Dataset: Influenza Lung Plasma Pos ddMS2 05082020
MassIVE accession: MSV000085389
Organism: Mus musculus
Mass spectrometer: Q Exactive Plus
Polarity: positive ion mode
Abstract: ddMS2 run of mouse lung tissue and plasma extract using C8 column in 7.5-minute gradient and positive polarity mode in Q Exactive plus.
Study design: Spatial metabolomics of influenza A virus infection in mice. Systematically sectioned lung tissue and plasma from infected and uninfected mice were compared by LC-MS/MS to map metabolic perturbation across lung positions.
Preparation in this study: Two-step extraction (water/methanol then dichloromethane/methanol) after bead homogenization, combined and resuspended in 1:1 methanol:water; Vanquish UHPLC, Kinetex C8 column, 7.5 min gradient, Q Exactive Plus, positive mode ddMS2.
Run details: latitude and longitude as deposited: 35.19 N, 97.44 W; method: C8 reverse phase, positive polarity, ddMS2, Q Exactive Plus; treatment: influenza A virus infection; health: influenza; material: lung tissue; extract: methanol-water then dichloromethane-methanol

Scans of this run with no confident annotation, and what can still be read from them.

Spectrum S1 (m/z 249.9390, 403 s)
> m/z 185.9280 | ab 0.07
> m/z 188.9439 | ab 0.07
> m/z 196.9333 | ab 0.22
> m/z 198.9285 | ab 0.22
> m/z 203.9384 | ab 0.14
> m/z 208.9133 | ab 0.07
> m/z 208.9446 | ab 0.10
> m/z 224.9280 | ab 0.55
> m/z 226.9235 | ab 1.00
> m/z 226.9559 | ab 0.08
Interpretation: Likely inorganic or metal-containing ion. Confidence 0.80.

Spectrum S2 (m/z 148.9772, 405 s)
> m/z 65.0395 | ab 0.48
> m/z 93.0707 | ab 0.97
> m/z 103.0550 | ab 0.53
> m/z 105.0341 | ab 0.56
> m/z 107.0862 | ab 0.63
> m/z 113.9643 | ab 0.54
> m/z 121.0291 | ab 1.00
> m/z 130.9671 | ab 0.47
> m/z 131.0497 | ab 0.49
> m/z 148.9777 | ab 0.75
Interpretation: Likely inorganic or metal-containing ion. A better scan would help confirm this. Confidence 0.78.

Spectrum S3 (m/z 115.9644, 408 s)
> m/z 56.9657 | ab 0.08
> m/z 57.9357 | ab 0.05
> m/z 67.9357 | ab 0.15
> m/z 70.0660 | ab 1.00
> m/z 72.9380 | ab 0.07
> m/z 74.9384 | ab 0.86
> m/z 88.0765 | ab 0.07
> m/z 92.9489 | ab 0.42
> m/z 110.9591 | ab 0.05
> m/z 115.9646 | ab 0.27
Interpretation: Probably not a sample metabolite as such: nickel adduct ion, NiC2H4NO+. Confidence 0.82.
